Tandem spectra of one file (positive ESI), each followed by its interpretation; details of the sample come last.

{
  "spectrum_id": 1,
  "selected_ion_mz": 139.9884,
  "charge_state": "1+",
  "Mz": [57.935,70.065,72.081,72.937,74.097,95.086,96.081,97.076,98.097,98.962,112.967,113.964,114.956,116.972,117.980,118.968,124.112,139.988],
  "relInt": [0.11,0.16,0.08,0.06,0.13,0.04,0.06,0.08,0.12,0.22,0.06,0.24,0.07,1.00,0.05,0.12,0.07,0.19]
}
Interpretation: Reads as inorganic or metal-containing ion. Eluted at 226 s.

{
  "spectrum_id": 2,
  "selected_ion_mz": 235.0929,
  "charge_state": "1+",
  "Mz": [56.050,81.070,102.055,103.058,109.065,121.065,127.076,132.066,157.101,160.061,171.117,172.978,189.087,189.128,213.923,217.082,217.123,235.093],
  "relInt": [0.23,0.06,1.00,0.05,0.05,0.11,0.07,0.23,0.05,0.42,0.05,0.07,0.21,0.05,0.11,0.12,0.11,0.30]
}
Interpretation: [M+H]+ of C8H14N2O6; best candidate, uncertain: Ethylenediaminetriacetic acid, O=C(O)CNCCN(CC(=O)O)CC(=O)O. Likely class: Carboxylic acids and derivatives. Eluted at 241 s.
Peaks:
  56.050 C3H6N+
  81.070 C6H9+
  102.055 C4H8NO2+
  109.065 C7H9O+
  127.076 C7H11O2+
  132.066 C5H10NO3+
  160.061 C6H10NO4+
  189.087 C7H13N2O4+
  217.082 C8H13N2O5+
  235.093 C8H15N2O6+ precursor
Possible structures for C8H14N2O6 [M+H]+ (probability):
  68% Ethylenediaminetriacetic acid, O=C(O)CNCCN(CC(=O)O)CC(=O)O
  32% other

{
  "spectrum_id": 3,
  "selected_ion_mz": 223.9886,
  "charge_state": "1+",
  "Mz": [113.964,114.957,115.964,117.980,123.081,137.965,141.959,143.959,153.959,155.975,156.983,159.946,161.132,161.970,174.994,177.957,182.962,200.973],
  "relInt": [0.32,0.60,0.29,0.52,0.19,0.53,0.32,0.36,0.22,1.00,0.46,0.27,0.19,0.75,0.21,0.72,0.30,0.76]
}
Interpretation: Reads as inorganic or metal-containing ion. Eluted at 240 s.

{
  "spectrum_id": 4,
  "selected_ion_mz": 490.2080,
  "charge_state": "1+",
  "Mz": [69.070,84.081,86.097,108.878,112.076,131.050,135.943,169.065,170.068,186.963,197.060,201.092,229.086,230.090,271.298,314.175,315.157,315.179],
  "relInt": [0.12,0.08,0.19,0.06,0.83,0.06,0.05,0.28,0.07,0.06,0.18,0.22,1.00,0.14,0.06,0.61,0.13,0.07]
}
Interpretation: Likely formula C25H31NO9 ([M+H]+, ion C25H32NO9+). Likely class: Organooxygen compounds. Eluted at 220 s.
Peaks:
  69.070 C5H9+
  84.081 C5H10N+
  86.097 C5H12N+
  112.076 C6H10NO+
  131.050 C9H7O+
  169.065 C12H9O+
  197.060 C13H9O2+
  201.092 C13H13O2+
  229.086 C14H13O3+
  314.175 C19H24NO3+
Possible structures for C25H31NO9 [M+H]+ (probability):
  15% COc1cc(C=CC=CC=CC(=O)N2CCCCC2)ccc1OC1OC(C(=O)O)C(O)C(O)C1O (in silico)
  85% other

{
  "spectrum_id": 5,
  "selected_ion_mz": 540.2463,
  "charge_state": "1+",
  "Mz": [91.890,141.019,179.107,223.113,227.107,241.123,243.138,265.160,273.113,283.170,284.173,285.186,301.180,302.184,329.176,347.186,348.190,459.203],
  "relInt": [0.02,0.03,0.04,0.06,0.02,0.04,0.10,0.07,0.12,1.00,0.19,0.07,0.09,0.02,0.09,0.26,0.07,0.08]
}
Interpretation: Tentative composition C26H38NO11+. Eluted at 221 s.
Peaks:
  179.107 C11H15O2+
  223.113 C16H15O+
  243.138 C16H19O2+
  265.160 C19H21O+
  273.113 C16H17O4+
  283.170 C19H23O2+
  285.186 C19H25O2+
  301.180 C19H25O3+
  329.176 C20H25O4+
  347.186 C20H27O5+
  459.203 C25H31O8+

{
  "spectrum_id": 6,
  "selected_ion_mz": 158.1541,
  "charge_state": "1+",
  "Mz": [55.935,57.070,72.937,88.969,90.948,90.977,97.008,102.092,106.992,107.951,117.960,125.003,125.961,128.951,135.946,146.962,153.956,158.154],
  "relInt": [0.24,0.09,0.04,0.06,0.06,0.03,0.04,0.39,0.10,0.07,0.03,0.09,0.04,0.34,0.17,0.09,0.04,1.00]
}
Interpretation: Likely formula C9H19NO ([M+H]+, ion C9H20NO+). Eluted at 244 s.

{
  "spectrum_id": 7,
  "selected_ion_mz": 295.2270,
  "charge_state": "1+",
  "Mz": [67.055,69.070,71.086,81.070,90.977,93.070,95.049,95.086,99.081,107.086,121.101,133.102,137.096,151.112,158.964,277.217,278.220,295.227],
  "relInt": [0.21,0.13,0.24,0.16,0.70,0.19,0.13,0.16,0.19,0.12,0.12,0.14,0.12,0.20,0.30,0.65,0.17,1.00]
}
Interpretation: Ion formula C18H31O3+; adduct and structure open. Eluted at 244 s.
Peaks:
  67.055 C5H7+
  69.070 C5H9+
  71.086 C5H11+
  81.070 C6H9+
  93.070 C7H9+
  95.049 C6H7O+
  95.086 C7H11+
  99.081 C6H11O+
  107.086 C8H11+
  121.101 C9H13+
  133.102 C10H13+
  137.096 C9H13O+
  151.112 C10H15O+
  277.217 C18H29O2+
  295.227 C18H31O3+ precursor

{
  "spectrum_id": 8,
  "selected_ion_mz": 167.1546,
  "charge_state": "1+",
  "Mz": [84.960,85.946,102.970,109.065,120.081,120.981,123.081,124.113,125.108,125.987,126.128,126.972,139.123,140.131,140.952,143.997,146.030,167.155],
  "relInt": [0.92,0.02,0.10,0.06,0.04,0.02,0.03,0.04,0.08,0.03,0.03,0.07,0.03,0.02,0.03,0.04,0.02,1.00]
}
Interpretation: Tentative composition C10H19N2+. This spectrum alone may not be enough to confirm it. Eluted at 239 s.

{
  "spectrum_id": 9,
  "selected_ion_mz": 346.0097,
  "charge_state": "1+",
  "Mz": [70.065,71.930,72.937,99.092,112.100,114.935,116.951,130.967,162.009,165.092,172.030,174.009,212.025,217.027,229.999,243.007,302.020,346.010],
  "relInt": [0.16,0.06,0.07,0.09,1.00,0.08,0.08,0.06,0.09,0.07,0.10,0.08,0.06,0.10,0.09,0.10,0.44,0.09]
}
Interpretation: Reads as iron adduct ion (FeC10H14N2O8+). A better scan would help confirm this. Eluted at 242 s.

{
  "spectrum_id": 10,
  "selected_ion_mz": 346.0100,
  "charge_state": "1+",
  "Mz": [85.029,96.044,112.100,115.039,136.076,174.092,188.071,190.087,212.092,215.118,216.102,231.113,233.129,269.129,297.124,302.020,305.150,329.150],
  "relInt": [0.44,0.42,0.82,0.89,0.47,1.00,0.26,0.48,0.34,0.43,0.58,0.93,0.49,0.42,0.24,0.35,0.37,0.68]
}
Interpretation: Mass differences fit CO2 to 302.020. Small ions: 136.076 C8H10NO+, 115.039 C5H7O3+, 96.044 C5H6NO+, 85.029 C4H5O2+. Possible markers: 136.076 (tyrosine immonium). Eluted at 221 s.

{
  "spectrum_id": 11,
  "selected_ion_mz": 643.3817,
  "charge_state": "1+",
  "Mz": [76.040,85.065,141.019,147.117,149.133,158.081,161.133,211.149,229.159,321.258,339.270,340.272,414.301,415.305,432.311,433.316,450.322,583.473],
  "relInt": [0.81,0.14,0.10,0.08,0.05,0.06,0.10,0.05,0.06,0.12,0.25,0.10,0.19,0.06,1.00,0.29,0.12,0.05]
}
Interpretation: Tentatively Glycochenodeoxycholic acid 3-glucuronide, CC(CCC(=O)NCC(=O)O)C1CCC2C3C(O)CC4CC(OC5OC(C(=O)O)C(O)C(O)C5O)CCC4(C)C3CCC12C or a related isomer (C32H51NO11, [M+NH4]+). Likely class: Steroids and steroid derivatives. Eluted at 253 s.
Peaks:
  76.040 C2H6NO2+
  85.065 C5H9O+
  141.019 C6H5O4+
  147.117 C11H15+
  149.133 C11H17+
  158.081 C7H12NO3+
  161.133 C12H17+
  211.149 C16H19+
  229.159 C16H21O+
  321.258 C24H33+
  339.270 C24H35O+
  414.301 C26H40NO3+
  432.311 C26H42NO4+
  450.322 C26H44NO5+
Possible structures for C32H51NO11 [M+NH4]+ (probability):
  33% Glycochenodeoxycholic acid 3-glucuronide, CC(CCC(=O)NCC(=O)O)C1CCC2C3C(O)CC4CC(OC5OC(C(=O)O)C(O)C(O)C5O)CCC4(C)C3CCC12C
  67% other

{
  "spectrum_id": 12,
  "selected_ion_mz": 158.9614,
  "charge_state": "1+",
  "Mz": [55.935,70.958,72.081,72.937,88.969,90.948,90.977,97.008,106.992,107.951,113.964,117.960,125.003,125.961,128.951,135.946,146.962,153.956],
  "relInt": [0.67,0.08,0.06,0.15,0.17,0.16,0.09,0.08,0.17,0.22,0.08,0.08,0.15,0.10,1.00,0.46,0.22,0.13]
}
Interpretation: Reads as inorganic or metal-containing ion. Eluted at 227 s.

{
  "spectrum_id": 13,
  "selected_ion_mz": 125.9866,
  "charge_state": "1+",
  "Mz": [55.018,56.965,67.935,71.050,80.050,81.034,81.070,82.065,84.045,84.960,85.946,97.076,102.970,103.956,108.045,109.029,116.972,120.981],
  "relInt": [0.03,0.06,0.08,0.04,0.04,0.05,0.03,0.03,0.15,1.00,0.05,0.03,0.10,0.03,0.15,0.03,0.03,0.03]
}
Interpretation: Reads as calcium adduct ion (CaC3H4NO2+). Eluted at 252 s.

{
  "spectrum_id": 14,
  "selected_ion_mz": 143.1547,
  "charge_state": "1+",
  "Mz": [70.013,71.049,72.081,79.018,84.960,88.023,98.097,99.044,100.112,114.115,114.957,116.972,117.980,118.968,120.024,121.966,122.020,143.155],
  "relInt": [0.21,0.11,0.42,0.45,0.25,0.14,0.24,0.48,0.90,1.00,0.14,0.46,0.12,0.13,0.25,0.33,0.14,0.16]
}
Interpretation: Likely formula C8H18N2 ([M+H]+, ion C8H19N2+). Much of the strong signal is not assigned to this ion. Eluted at 253 s.

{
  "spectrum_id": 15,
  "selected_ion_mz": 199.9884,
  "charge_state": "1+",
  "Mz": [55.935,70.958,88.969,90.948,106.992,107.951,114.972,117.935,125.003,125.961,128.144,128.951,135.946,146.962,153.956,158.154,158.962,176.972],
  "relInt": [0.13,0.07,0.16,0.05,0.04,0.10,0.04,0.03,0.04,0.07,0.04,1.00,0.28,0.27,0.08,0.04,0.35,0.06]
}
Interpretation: Reads as inorganic or metal-containing ion. Eluted at 243 s.

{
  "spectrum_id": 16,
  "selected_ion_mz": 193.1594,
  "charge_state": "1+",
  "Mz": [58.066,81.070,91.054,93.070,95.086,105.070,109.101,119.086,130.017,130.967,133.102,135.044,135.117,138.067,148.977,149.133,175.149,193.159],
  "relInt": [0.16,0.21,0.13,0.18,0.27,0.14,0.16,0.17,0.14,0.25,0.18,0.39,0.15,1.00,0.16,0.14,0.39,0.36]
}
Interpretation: Ion formula C13H21O+; adduct and structure open. May be an in-source fragment. Much of the strong signal is not assigned to this ion. Eluted at 246 s.

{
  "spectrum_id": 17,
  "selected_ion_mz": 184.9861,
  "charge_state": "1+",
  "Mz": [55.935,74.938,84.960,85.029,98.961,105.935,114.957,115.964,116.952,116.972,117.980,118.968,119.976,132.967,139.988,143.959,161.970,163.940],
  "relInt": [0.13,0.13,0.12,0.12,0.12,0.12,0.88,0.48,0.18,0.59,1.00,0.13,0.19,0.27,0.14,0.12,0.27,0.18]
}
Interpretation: Reads as inorganic or metal-containing ion. Eluted at 227 s.

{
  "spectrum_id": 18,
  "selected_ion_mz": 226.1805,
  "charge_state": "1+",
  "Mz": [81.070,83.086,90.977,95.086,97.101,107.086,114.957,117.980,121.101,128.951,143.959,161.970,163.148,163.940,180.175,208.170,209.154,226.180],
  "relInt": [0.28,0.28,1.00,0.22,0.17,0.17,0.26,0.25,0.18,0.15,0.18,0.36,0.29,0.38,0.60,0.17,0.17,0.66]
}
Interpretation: Ion formula C13H24NO2+; adduct and structure open. A better scan would help confirm this. Eluted at 229 s.
Peaks:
  81.070 C6H9+
  83.086 C6H11+
  95.086 C7H11+
  97.101 C7H13+
  107.086 C8H11+
  121.101 C9H13+
  163.148 C12H19+
  180.175 C12H22N+
  208.170 C13H22NO+
  209.154 C13H21O2+
  226.180 C13H24NO2+ precursor

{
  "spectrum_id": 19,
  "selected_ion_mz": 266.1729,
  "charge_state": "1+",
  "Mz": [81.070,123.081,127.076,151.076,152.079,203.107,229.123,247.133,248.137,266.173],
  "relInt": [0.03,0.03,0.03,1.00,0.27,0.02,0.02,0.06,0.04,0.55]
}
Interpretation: Ion formula C13H25NNaO3+; adduct and structure open. Another ion of the same compound would help confirm this. Much of the strong signal is not assigned to this ion. Eluted at 229 s.

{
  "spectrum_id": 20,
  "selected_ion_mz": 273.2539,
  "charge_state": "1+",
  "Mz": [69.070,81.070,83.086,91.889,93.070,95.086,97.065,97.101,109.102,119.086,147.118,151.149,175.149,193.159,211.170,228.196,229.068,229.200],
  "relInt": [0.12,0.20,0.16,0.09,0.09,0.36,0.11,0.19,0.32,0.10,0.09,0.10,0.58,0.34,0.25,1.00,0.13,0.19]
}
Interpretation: Tentative composition C15H33N2O2+. This spectrum alone may not be enough to confirm it. Eluted at 245 s.
Peaks:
  69.070 C5H9+
  81.070 C6H9+
  83.086 C6H11+
  93.070 C7H9+
  95.086 C7H11+
  97.065 C6H9O+
  97.101 C7H13+
  109.102 C8H13+
  119.086 C9H11+
  147.118 C11H15+
  228.196 C13H26NO2+

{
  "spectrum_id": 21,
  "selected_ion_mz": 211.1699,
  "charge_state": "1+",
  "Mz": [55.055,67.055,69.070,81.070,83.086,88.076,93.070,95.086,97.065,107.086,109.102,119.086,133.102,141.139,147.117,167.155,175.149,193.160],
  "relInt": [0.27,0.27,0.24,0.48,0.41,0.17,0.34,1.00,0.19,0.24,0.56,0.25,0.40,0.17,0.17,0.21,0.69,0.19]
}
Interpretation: Probably FA 13:1;O, C13H24O3, as [M+H-H2O]+. Eluted at 246 s.
Peaks:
  55.055 C4H7+
  67.055 C5H7+
  69.070 C5H9+
  81.070 C6H9+
  83.086 C6H11+
  93.070 C7H9+
  95.086 C7H11+
  97.065 C6H9O+
  107.086 C8H11+
  109.102 C8H13+
  133.102 C10H13+
  147.117 C11H15+
  175.149 C13H19+
  193.160 C13H21O+

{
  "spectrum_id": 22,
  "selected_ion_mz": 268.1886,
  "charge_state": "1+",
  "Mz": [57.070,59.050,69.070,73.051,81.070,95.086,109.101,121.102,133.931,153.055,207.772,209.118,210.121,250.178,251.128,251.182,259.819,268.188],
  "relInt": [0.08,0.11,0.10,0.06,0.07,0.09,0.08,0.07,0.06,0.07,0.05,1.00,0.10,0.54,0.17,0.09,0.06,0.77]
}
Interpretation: Mass differences fit H2O to 250.178. Small ions: 69.070 C5H9+, 59.050 C3H7O+, 57.070 C4H9+. Eluted at 243 s.

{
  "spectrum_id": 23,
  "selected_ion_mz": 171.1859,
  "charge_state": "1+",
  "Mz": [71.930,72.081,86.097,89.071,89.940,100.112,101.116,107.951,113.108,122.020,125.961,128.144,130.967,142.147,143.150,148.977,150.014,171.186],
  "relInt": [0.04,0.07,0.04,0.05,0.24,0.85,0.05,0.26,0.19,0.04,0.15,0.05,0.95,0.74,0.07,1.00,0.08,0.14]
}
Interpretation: Ion formula C10H23N2+; adduct and structure open. A better scan would help confirm this. Much of the strong signal is not assigned to this ion. Eluted at 250 s.

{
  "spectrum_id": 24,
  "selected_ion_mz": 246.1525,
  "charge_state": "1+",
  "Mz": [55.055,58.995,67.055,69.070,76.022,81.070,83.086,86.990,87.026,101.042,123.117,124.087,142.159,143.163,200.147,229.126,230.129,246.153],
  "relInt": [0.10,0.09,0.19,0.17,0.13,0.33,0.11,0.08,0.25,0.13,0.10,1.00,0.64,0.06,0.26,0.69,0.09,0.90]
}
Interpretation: Ion formula C12H24NO2S+; adduct and structure open. Likely class: Carboxylic acids and derivatives. Eluted at 230 s.
Peaks:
  55.055 C4H7+
  58.995 C2H3S+
  67.055 C5H7+
  69.070 C5H9+
  76.022 C2H6NS+
  81.070 C6H9+
  83.086 C6H11+
  86.990 C3H3OS+
  87.026 C4H7S+
  101.042 C5H9S+
  123.117 C9H15+
  142.159 C9H20N+
  200.147 C11H22NS+
  229.126 C12H21O2S+
  246.153 C12H24NO2S+ precursor

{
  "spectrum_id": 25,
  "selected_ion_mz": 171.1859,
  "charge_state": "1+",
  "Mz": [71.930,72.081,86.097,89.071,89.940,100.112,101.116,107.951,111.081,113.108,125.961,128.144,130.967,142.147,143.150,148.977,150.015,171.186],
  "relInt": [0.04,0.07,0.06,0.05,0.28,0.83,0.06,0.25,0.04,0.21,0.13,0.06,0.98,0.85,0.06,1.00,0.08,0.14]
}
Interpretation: Ion formula C10H23N2+; adduct and structure open. A better scan would help confirm this. Much of the strong signal is not assigned to this ion. Eluted at 228 s.

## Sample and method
Organism or sample type: Homo sapiens
Instrument: Q Exactive
Study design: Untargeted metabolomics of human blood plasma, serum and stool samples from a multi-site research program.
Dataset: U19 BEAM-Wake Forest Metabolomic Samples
Tags: Serum, Plasma, Fecal
